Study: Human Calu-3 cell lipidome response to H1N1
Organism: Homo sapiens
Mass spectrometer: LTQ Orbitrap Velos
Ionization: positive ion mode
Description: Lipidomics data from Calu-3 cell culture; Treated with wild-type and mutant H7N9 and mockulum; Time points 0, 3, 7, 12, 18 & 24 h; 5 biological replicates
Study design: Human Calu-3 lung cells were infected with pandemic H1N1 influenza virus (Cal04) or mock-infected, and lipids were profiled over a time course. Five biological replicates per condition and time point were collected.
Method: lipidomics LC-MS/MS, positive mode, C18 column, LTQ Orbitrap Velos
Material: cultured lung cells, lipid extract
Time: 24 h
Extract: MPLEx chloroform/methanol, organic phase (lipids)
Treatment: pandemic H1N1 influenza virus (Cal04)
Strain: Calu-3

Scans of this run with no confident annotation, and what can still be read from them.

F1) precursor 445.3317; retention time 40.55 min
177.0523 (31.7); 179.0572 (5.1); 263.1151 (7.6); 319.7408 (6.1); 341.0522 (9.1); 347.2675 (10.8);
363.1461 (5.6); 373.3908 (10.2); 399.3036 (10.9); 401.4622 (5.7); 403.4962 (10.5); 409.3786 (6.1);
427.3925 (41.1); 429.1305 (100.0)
Best ion formula, uncertain: C28H45O4+. This scan alone may not settle the call. Some main peaks are unassigned, so the spectrum may be mixed.

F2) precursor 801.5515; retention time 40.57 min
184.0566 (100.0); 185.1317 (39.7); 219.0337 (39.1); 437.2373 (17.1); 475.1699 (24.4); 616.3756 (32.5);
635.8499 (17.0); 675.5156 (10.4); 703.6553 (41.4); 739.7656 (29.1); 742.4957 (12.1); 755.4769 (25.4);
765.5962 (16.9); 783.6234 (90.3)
Best ion formula, uncertain: C48H73N4O6+. Another ion of the same compound would help confirm this.

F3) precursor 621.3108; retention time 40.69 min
215.1425 (35.9) C15H19O+; 223.0513 (43.9) C11H12O3P+; 225.0671 (50.7) C11H14O3P+; 229.0981 (26.2) C11H18O3P+; 239.0828 (19.9) C12H16O3P+; 271.2050 (78.0) C19H27O+;
279.1142 (53.6) C15H20O3P+; 295.1452 (28.7) C16H24O3P+; 335.1767 (52.6) C19H28O3P+; 337.1923 (25.2) C19H30O3P+; 415.1792 (95.1) C20H33O5P2+; 433.1531 (100.0) C19H31O7P2+;
453.1216 (41.8) C21H27O7P2+; 509.1846 (92.2) C25H35O7P2+
Best ion formula, uncertain: C33H51O7P2+.

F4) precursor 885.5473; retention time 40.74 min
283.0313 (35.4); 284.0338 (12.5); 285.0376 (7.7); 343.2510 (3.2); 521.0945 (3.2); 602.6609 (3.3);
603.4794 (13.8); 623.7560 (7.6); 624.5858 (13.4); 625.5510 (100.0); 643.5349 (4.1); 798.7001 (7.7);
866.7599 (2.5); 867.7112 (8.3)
The ion is C47H82O13P+. Another ion of the same compound would help confirm this.

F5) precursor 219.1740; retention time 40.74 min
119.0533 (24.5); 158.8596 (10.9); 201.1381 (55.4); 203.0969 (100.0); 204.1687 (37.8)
Best ion formula, uncertain: C15H23O+.

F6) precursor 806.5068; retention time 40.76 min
241.1148 (7.0) C9H18N2NaO4+; 370.1868 (50.9); 588.3838 (100.0)
Ion C48H69N3NaO6+, likely [M+Na]+ of C48H69N3O6; structure open. This scan alone may not settle the call.
Chance of each structure for C48H69N3O6 [M+Na]+: Irganox 3114, CC(C)(C)c1cc(Cn2c(=O)n(Cc3cc(C(C)(C)C)c(O)c(C(C)(C)C)c3)c(=O)n(Cc3cc(C(C)(C)C)c(O)c(C(C)(C)C)c3)c2=O)cc(C(C)(C)C)c1O, p=0.30; other, p=0.70

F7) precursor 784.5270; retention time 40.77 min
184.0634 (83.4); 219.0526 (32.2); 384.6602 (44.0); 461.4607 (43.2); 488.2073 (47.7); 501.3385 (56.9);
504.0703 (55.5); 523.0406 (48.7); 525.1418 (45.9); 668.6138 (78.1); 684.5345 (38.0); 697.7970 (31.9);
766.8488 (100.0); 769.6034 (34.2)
Best ion formula, uncertain: C48H70N3O6+. Another ion of the same compound would help confirm this.

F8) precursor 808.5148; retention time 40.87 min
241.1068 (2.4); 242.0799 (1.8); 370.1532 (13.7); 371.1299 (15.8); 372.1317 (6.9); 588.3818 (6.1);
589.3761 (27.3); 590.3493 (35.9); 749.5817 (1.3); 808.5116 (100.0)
Best ion formula, uncertain: C48H69N3NaO6+. What was isolated is the M+2 isotope of that ion.

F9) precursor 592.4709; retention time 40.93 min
104.1070 (100.0) C5H14NO+; 124.9998 (3.6); 184.0731 (17.7) C5H15NO4P+; 229.1796 (2.6); 592.4692 (39.6) C32H67NO6P+ (precursor)
Ion C32H67NO6P+, likely [M+H]+ of C32H66NO6P; structure open.

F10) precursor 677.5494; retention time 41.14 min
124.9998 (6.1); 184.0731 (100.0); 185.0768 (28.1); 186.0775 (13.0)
Best ion formula, uncertain: C37H76N2O6P+. What was isolated is the M+2 isotope of that ion.

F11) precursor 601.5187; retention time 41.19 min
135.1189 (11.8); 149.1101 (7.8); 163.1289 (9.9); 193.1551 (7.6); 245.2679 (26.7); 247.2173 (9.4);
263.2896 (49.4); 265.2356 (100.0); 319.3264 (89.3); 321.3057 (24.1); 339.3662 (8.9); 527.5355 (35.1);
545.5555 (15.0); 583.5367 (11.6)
Best ion formula, uncertain: C39H69O4+. This scan alone may not settle the call.

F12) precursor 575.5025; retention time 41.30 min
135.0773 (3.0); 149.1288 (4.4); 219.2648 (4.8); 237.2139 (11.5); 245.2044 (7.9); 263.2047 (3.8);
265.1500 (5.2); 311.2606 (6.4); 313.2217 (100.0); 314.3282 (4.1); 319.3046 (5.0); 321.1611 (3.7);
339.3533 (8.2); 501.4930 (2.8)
The ion is C37H67O4+. This scan alone may not settle the call. Some main peaks are unassigned, so the spectrum may be mixed.

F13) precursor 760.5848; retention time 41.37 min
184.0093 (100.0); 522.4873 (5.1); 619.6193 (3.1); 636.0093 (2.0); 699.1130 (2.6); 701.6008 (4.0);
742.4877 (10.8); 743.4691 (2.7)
The ion is C42H83NO8P+.

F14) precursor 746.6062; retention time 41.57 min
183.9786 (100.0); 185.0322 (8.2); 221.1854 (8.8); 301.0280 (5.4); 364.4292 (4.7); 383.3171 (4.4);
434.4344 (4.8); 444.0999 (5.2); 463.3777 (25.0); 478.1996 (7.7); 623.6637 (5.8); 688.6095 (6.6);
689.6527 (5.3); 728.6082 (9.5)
Best ion formula, uncertain: C42H85NO7P+.

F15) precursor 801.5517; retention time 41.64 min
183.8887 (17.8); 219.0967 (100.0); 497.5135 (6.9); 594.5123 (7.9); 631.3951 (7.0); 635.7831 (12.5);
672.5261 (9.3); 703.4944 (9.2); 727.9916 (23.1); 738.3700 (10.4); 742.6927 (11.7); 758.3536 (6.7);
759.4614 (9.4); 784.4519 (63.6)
Best ion formula, uncertain: C48H73N4O6+. Another ion of the same compound would help confirm this. Some main peaks are unassigned, so the spectrum may be mixed.

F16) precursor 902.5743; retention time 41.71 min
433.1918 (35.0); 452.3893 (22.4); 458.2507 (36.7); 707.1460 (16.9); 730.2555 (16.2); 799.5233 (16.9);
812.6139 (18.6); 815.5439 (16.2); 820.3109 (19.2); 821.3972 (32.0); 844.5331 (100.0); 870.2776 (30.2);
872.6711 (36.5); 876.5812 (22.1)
Best ion formula, uncertain: C47H85NO13P+.

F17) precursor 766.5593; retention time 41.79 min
184.0116 (41.4); 341.3884 (6.2); 364.3605 (12.5); 388.1463 (7.6); 403.3771 (7.4) C24H51O4+; 482.2694 (5.8);
625.5576 (100.0); 668.5258 (80.1) C35H75NO8P+ (C5H6O2 lost); 697.7056 (5.8); 707.4844 (45.4) C37H72O10P+ (C3H9N lost); 723.5726 (7.2); 748.6703 (31.7);
749.6438 (55.3); 766.5680 (29.9) C40H81NO10P+ (precursor)
Best ion formula, uncertain: C40H81NO10P+. This scan alone may not settle the call.

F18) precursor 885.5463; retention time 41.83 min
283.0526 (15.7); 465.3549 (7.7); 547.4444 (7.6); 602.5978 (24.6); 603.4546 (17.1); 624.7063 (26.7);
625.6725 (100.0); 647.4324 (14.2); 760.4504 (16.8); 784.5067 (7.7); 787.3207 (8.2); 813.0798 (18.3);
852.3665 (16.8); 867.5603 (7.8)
Best ion formula, uncertain: C47H82O13P+. Another ion of the same compound would help confirm this.

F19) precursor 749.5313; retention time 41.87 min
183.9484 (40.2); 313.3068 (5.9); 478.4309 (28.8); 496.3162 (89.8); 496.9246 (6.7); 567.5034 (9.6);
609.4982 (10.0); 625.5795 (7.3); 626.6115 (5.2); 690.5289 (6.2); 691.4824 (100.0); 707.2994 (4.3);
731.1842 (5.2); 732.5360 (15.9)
Best ion formula, uncertain: C40H78O10P+. This scan alone may not settle the call.

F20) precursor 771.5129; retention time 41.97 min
95.0856 (6.0) C7H11+; 97.1011 (2.9); 109.1010 (4.3) C8H13+; 120.9661 (54.6); 184.0729 (29.6) C9H12O4+•; 185.0770 (4.0);
195.0023 (11.0) C3H9NaO6P+; 257.2476 (4.5) C16H33O2+; 265.2519 (3.3); 313.2731 (100.0) C19H37O3+; 339.2887 (91.1) C21H39O3+; 361.2706 (6.2) C21H38NaO3+;
433.2322 (13.9) C19H39NaO7P+; 459.2480 (12.9)
Best ion formula, uncertain: C40H77NaO10P+.

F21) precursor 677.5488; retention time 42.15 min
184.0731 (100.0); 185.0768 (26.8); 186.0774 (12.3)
Reads as inorganic or metal-containing ion. This scan alone may not settle the call.

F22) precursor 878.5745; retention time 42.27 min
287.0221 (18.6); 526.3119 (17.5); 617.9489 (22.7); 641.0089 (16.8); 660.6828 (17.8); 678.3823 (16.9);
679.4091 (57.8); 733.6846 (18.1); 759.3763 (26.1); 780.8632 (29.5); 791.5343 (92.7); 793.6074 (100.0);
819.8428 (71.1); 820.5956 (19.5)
Best ion formula, uncertain: C45H85NO13P+. Another ion of the same compound would help confirm this.

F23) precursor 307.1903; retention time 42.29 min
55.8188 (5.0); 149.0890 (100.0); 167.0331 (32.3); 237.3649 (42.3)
Best ion formula, uncertain: C18H27O4+. This scan alone may not settle the call. Some main peaks are unassigned, so the spectrum may be mixed.

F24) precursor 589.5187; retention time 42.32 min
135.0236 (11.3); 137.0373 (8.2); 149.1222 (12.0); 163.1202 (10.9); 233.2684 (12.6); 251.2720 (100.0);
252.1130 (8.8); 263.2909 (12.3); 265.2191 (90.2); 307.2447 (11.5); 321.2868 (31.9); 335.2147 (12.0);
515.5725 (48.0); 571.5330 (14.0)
Best ion formula, uncertain: C38H69O4+.

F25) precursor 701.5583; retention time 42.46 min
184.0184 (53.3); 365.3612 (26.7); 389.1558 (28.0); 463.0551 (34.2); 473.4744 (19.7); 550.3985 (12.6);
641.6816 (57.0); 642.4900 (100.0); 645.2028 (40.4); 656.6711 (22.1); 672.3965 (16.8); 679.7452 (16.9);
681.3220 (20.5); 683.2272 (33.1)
Best ion formula, uncertain: C39H78N2O6P+. This scan alone may not settle the call.

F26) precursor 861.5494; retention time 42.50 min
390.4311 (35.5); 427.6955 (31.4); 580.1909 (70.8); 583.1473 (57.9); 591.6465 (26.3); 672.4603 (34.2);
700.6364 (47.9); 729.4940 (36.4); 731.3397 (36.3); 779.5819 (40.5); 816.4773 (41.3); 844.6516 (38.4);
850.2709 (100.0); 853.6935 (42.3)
Best ion formula, uncertain: C45H82O13P+. Another ion of the same compound would help confirm this. Some main peaks are unassigned, so the spectrum may be mixed.

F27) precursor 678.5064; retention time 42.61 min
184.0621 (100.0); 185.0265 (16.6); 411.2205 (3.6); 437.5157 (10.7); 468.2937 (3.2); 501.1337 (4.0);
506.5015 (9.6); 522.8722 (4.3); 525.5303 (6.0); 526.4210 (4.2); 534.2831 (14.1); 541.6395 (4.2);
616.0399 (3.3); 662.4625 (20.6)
Best ion formula, uncertain: C36H73NO8P+. This scan alone may not settle the call.

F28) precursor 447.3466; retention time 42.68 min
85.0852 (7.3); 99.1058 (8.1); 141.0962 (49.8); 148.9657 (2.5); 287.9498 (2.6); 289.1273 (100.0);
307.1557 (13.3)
Best ion formula, uncertain: C28H47O4+. Some main peaks are unassigned, so the spectrum may be mixed.

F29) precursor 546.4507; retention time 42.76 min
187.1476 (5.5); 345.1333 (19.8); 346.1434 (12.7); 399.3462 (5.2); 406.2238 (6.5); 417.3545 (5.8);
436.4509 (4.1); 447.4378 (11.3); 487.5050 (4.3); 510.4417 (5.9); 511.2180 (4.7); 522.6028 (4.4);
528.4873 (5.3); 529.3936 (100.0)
Best ion formula, uncertain: C34H60NO4+. This scan alone may not settle the call. Some main peaks are unassigned, so the spectrum may be mixed.
